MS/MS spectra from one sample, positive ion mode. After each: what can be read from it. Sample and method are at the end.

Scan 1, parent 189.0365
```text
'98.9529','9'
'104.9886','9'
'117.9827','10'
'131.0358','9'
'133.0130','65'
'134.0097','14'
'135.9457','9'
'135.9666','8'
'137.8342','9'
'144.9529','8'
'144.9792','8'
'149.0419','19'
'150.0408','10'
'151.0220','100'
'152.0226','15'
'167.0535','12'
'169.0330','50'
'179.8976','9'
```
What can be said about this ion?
Tentative composition C5H10NaO6+. This ion alone may not settle the call. Eluted at 3.7 min.
Peaks: m/z 133.0130 C4H5O5+ loss of CH5NaO; m/z 151.0220 C4H7O6+ loss of CH3Na

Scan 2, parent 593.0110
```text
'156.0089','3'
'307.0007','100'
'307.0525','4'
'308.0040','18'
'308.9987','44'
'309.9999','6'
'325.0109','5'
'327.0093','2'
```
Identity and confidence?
Tentative composition C20H18Cl2N8NaO4S2+. The selected precursor is its M+2 isotope peak. Eluted at 3.5 min.

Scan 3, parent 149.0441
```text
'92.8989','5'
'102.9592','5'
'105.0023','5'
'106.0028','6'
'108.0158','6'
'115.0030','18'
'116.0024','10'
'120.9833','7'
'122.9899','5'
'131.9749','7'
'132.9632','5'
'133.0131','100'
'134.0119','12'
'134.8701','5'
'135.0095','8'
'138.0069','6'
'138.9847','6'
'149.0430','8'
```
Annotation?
Tentative composition C5H9O5+. Eluted at 3.7 min.
Peaks: m/z 115.0030 C4H3O4+ loss of CH6O; m/z 133.0131 C4H5O5+ loss of CH4; m/z 149.0430 C5H9O5+ precursor

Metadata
Organism or sample type: Homo sapiens
Instrument: maXis
Preparation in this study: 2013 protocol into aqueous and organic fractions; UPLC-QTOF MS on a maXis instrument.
Method: aqueous extract, maXis
Material: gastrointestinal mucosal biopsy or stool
Study: Human dataset
MassIVE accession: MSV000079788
